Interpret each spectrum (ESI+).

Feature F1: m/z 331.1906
over 25% at m/z 109.102 [C8H13+]; 285.185; 313.180; 314.183; 331.190 [C20H27O4+ (precursor)].
5 to 25% at m/z 105.070 [C8H9+]; 107.086 [C8H11+]; 119.086 [C9H11+]; 133.101; 151.076 [C9H11O2+ loss of C11H16O2]; 171.117 [C13H15+ loss of C7H12O4]; 229.123 [C15H17O2+ loss of C5H10O2]; 271.169; 295.169.
Interpretation: Ion formula C20H27O4+; adduct and structure open. Elutes at 570 s.

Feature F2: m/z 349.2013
over 25% at m/z 81.071 [C6H9+]; 95.086 [C7H11+]; 107.086 [C8H11+]; 109.065 [C7H9O+]; 119.086 [C9H11+]; 123.117 [C9H15+]; 145.101; 151.112 [C10H15O+ loss of C10H14O4]; 285.185; 313.180; 331.191; 349.204 [C20H29O5+ (precursor)].
5 to 25% at m/z 133.101; 159.117 [C12H15+ loss of C8H14O5].
Interpretation: Ion C20H29O5+, likely [M+H]+ of C20H28O5; structure open. Elutes at 572 s.

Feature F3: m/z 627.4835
over 25% at m/z 79.055 [C6H7+]; 81.071 [C6H9+]; 93.071 [C7H9+]; 95.086 [C7H11+]; 105.070 [C8H9+]; 107.086 [C8H11+]; 109.102 [C8H13+]; 119.086 [C9H11+]; 121.102 [C9H13+]; 133.101; 135.117 [C10H15+]; 145.101; 149.133 [C11H17+]; 519.419.
Interpretation: Ion C36H67O8+, likely [M+H]+ of C36H66O8; structure open. Elutes at 573 s.

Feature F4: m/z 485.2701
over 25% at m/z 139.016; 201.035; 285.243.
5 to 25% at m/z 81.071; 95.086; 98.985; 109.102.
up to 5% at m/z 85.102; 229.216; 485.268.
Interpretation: Small ions: 109.102 C8H13+, 95.086 C7H11+, 81.071 C6H9+. Formula: undetermined. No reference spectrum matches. Elutes at 575 s.

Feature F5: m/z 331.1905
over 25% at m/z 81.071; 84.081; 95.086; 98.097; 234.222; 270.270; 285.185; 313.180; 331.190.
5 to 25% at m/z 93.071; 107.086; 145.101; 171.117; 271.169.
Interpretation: Small ions: 171.117 C13H15+, 107.086 C8H11+, 98.097 C6H12N+, 95.086 C7H11+, 93.071 C7H9+, 84.081 C5H10N+, 81.071 C6H9+. Formula: undetermined. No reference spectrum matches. Elutes at 582 s.

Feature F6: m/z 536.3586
over 25% at m/z 104.107 [C5H14NO+]; 536.358 [C30H50NO7+ (precursor)].
5 to 25% at m/z 132.102 [C6H14NO2+]; 178.107 [C7H16NO4+].
up to 5% at m/z 86.097 [C5H12N+].
Interpretation: Ion formula C30H50NO7+; adduct and structure open. This scan alone may not settle the call. Elutes at 587 s.

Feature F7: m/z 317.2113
over 25% at m/z 81.071 [C6H9+]; 109.065 [C7H9O+]; 170.108; 243.138; 299.201 [C20H27O2+ loss of H2O]; 317.212 [C20H29O3+ (precursor)].
5 to 25% at m/z 109.102 [C8H13+]; 119.086 [C9H11+ loss of C11H18O3]; 125.060 [C7H9O2+ loss of C13H20O]; 169.104; 215.110; 216.113; 217.123 [C14H17O2+ loss of C6H12O]; 299.165.
Interpretation: [M+H]+ of C20H28O3; best candidate, uncertain: hydroxyretinoate, CC(C=CC1=C(C)C(O)CCC1(C)C)=CC=CC(C)=CC(=O)O. Elutes at 588 s.
Candidates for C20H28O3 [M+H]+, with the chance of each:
- hydroxyretinoate, CC(C=CC1=C(C)C(O)CCC1(C)C)=CC=CC(C)=CC(=O)O 67%
- C=CC(C)(O)C=CC=C(C)C=CC1=C(C)C(=O)C(O)CC1(C)C 11%
- CC(C=CC1=C(C)CC(O)CC1(C)C)=CC=CC(C)=CC(=O)O 3%
- other 19%

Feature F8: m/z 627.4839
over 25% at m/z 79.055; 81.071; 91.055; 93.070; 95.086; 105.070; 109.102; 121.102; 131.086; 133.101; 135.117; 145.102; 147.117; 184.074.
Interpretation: Small ions: 147.117 C11H15+, 135.117 C10H15+, 131.086 C10H11+, 121.102 C9H13+, 109.102 C8H13+, 105.070 C8H9+, 95.086 C7H11+, 93.070 C7H9+, 91.055 C7H7+, 81.071 C6H9+, 79.055 C6H7+. Formula: undetermined. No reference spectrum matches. Elutes at 588 s.

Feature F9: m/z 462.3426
over 25% at m/z 104.107 [C5H14NO+]; 462.343 [C24H48NO7+ (precursor)].
5 to 25% at m/z 132.102 [C6H14NO2+].
up to 5% at m/z 86.097.
Interpretation: [M+H]+ of C24H47NO7; a weak lead is LDGCC 14:0, CCCCCCCCCCCCCC(=O)OCC(O)COC(OCC[N+](C)(C)C)C(=O)[O-] or something close to it. Elutes at 591 s.
Candidates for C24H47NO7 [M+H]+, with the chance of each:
- LDGCC 14:0, CCCCCCCCCCCCCC(=O)OCC(O)COC(OCC[N+](C)(C)C)C(=O)[O-] 63%
- other 37%

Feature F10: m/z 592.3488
over 25% at m/z 130.050 [C5H8NO3+]; 134.081 [C5H12NO3+]; 144.066 [C6H10NO3+]; 190.071 [C7H12NO5+]; 592.348 [C32H50NO9+ (precursor)].
5 to 25% at m/z 91.055 [C7H7+]; 98.061 [C5H8NO+]; 102.056 [C4H8NO2+]; 104.108 [C5H14NO+]; 116.071 [C5H10NO2+]; 184.074 [C9H12O4+•]; 282.118; 334.241.
up to 5% at m/z 93.070 [C7H9+].
Interpretation: Tentative composition C32H50NO9+. This scan alone may not settle the call. Elutes at 597 s.

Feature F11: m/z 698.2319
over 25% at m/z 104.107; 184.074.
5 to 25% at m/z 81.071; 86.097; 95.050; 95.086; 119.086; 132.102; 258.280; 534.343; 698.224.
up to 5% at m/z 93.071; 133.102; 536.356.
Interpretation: Ranked ion formulas (unconfirmed): C35H37N3NaO11+, score 0.68. If right, neutral C35H37N3O11, [M+Na]+. If C35H37N3NaO11+: main product ions: 184.074 C10H11NNaO+, 132.102 C6H14NO2+, 119.086 C9H11+, 104.107 C5H14NO+, 95.086 C7H11+, 95.050 C6H7O+, 93.071 C7H9+, 86.097 C5H12N+, 81.071 C6H9+. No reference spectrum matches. Elutes at 598 s.

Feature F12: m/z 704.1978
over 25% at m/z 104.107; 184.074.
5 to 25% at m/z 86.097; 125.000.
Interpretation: Small ions: 104.107 C5H14NO+, 86.097 C5H12N+. Formula: undetermined. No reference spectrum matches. Elutes at 598 s.

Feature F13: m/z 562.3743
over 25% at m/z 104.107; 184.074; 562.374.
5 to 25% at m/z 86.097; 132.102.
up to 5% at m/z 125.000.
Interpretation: Small ions: 132.102 C6H14NO2+, 104.107 C5H14NO+, 86.097 C5H12N+. Formula: undetermined. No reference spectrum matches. Elutes at 607 s.

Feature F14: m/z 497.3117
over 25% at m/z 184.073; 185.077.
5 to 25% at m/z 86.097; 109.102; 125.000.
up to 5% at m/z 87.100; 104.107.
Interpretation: Small ions: 109.102 C8H13+, 86.097 C5H12N+. Formula: undetermined. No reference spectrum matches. Elutes at 608 s.

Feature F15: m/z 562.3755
over 25% at m/z 104.107 [C5H14NO+]; 562.374 [C32H52NO7+ (precursor)].
5 to 25% at m/z 132.102 [C6H14NO2+]; 184.073.
up to 5% at m/z 86.097 [C5H12N+]; 518.369.
Interpretation: [M+H]+ of C32H51NO7; a weak lead is LDGCC 22:6, CCC=CCC=CCC=CCC=CCC=CCC=CCCC(=O)OCC(O)COC(OCC[N+](C)(C)C)C(=O)[O-] or something close to it. Elutes at 609 s.
Candidates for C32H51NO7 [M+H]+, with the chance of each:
- LDGCC 22:6, CCC=CCC=CCC=CCC=CCC=CCC=CCCC(=O)OCC(O)COC(OCC[N+](C)(C)C)C(=O)[O-] 66%
- CCC=CCC=CCC=CCC=CCC=CCC=CCCC(=O)OC(CO)COC(OCC[N+](C)(C)C)C(=O)[O-] (in silico) 3%
- other 31%

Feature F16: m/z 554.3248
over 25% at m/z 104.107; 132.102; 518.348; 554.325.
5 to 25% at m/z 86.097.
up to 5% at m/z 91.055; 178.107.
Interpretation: Small ions: 132.102 C6H14NO2+, 104.107 C5H14NO+, 86.097 C5H12N+. Formula: undetermined. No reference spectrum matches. Elutes at 611 s.

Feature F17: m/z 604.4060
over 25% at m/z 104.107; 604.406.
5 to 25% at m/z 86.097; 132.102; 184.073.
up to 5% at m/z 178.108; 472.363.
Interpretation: Small ions: 132.102 C6H14NO2+, 104.107 C5H14NO+, 86.097 C5H12N+. Ranked ion formulas (unconfirmed): C31H58NO10+, score 0.76. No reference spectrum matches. Elutes at 613 s.

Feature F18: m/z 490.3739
over 25% at m/z 104.107 [C5H14NO+]; 490.374 [C26H52NO7+ (precursor)].
5 to 25% at m/z 132.102 [C6H14NO2+].
up to 5% at m/z 86.097.
Interpretation: [M+H]+ of C26H51NO7; probably LDGCC 16:0, CCCCCCCCCCCCCCCC(=O)OCC(O)COC(OCC[N+](C)(C)C)C(=O)[O-] or a near isomer. Elutes at 618 s.
Candidates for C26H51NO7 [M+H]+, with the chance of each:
- LDGCC 16:0, CCCCCCCCCCCCCCCC(=O)OCC(O)COC(OCC[N+](C)(C)C)C(=O)[O-] 84%
- other 16%

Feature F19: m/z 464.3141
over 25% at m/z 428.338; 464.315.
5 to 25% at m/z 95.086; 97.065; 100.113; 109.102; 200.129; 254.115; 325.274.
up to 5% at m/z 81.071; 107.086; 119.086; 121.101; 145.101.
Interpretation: Small ions: 109.102 C8H13+, 100.113 C6H14N+, 97.065 C6H9O+, 95.086 C7H11+, 81.071 C6H9+. Formula: undetermined. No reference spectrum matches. Elutes at 622 s.

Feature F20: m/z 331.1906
over 25% at m/z 149.060 [C9H9O2+ loss of C11H18O2]; 271.169 [C18H23O2+ loss of C2H4O2].
5 to 25% at m/z 121.102 [C9H13+]; 149.096 [C10H13O+ loss of C10H14O3]; 177.091 [C11H13O2+ loss of C9H14O2]; 191.107 [C12H15O2+ loss of C8H12O2]; 331.190 [C20H27O4+ (precursor)].
up to 5% at m/z 109.065; 151.076; 173.096; 189.128; 213.128; 215.107; 229.159 [C16H21O+ loss of C4H6O3].
Interpretation: Ion C20H27O4+, likely [M+H]+ of C20H26O4; structure open. Elutes at 622 s.

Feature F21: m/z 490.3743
over 25% at m/z 104.107 [C5H14NO+]; 490.375 [C26H52NO7+ (precursor)].
5 to 25% at m/z 132.102 [C6H14NO2+].
up to 5% at m/z 86.097; 454.354.
Interpretation: [M+H]+ of C26H51NO7; probably LDGCC 16:0, CCCCCCCCCCCCCCCC(=O)OCC(O)COC(OCC[N+](C)(C)C)C(=O)[O-] or a near isomer. Elutes at 623 s.
Candidates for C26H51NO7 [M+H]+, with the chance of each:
- LDGCC 16:0, CCCCCCCCCCCCCCCC(=O)OCC(O)COC(OCC[N+](C)(C)C)C(=O)[O-] 82%
- other 18%

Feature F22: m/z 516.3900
over 25% at m/z 104.107 [C5H14NO+]; 516.390 [C28H54NO7+ (precursor)].
5 to 25% at m/z 81.071 [C6H9+]; 132.102 [C6H14NO2+].
up to 5% at m/z 86.097; 93.071; 95.086 [C7H11+]; 107.086; 109.102; 121.101; 133.101; 145.102; 159.117; 223.089.
Interpretation: [M+H]+ of C28H53NO7; a weak lead is LDGCC 18:1, CCCCCCCCC=CCCCCCCCC(=O)OCC(O)COC(OCC[N+](C)(C)C)C(=O)[O-] or something close to it. This scan alone may not settle the call. Elutes at 624 s.
Candidates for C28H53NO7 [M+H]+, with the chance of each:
- LDGCC 18:1, CCCCCCCCC=CCCCCCCCC(=O)OCC(O)COC(OCC[N+](C)(C)C)C(=O)[O-] 59%
- other 41%

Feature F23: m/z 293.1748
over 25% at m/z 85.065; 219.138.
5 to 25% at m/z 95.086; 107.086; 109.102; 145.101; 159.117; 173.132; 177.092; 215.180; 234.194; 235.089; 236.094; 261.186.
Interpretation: Small ions: 159.117 C12H15+, 109.102 C8H13+, 107.086 C8H11+, 95.086 C7H11+, 85.065 C5H9O+. Formula: undetermined. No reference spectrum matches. Elutes at 629 s.

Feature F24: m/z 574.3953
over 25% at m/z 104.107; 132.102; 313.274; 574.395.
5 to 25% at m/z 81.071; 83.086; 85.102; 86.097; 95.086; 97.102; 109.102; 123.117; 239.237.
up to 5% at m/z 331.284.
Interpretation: Small ions: 132.102 C6H14NO2+, 123.117 C9H15+, 109.102 C8H13+, 104.107 C5H14NO+, 97.102 C7H13+, 95.086 C7H11+, 86.097 C5H12N+, 85.102 C6H13+, 83.086 C6H11+, 81.071 C6H9+. Formula: undetermined. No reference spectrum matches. Elutes at 629 s.

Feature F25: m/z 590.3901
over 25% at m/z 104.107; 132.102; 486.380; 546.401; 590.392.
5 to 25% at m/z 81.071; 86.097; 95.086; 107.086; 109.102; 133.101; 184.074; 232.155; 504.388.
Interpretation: Mass differences fit CO2 to 546.401. Ranked ion formulas (unconfirmed): C30H56NO10+, score 0.70. If C30H56NO10+: fragment formulas: 546.401 C29H56NO8+, 486.380 C27H52NO6+, 232.155 C11H22NO4+, 109.102 C8H13+, 107.086 C8H11+, 95.086 C7H11+, 81.071 C6H9+. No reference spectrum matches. Elutes at 630 s.

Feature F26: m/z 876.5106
over 25% at m/z 85.065 [C5H9O+]; 93.071 [C7H9+]; 107.086 [C8H11+]; 121.065 [C8H9O+]; 133.101; 139.076 [C8H11O2+]; 149.096 [C10H13O+]; 161.096 [C11H13O+]; 167.107 [C10H15O2+]; 177.091 [C11H13O2+]; 179.107 [C11H15O2+]; 191.107 [C12H15O2+]; 195.102 [C11H15O3+]; 213.112.
Interpretation: [M+NH4]+ of C47H70O14; a weak lead is CC1=CC(C)CC2(C)CCC(O2)C23CCC(C)(CC(O2)C2OC(C)(CC2=O)C2OC4(CCCC(O4)C(C)C(=O)OC4CC(C5(O)OCCC(C)C5O)OC4C=C1)CCC2O)O3 or something close to it. Elutes at 637 s.

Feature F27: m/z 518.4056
over 25% at m/z 104.107 [C5H14NO+]; 518.406 [C28H56NO7+ (precursor)].
5 to 25% at m/z 86.097 [C5H12N+]; 95.086 [C7H11+]; 132.102 [C6H14NO2+]; 184.074 [C9H12O4+•]; 185.077; 256.113.
up to 5% at m/z 81.071 [C6H9+]; 107.086 [C8H11+]; 109.102 [C8H13+]; 144.102 [C7H14NO2+]; 186.078; 417.300.
Interpretation: Tentative composition C28H56NO7+. Elutes at 641 s.

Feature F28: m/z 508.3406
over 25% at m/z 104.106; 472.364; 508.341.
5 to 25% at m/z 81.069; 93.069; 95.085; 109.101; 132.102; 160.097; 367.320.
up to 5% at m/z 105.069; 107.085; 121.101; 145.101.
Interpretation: Small ions: 132.102 C6H14NO2+, 109.101 C8H13+. Formula: undetermined. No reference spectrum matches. Elutes at 645 s.

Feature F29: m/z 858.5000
over 25% at m/z 85.065 [C5H9O+]; 93.070 [C7H9+]; 107.086 [C8H11+]; 111.081 [C7H11O+]; 121.065 [C8H9O+]; 133.101; 139.076 [C8H11O2+]; 145.101; 149.096 [C10H13O+]; 161.096 [C11H13O+]; 167.107 [C10H15O2+]; 177.091 [C11H13O2+]; 195.102 [C11H15O3+]; 213.112.
Interpretation: Ion C47H72NO13+, likely [M+NH4]+ of C47H68O13; structure open. Elutes at 645 s.

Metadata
Source given for the study: environmental samples
Instrument: Q Exactive
Preparation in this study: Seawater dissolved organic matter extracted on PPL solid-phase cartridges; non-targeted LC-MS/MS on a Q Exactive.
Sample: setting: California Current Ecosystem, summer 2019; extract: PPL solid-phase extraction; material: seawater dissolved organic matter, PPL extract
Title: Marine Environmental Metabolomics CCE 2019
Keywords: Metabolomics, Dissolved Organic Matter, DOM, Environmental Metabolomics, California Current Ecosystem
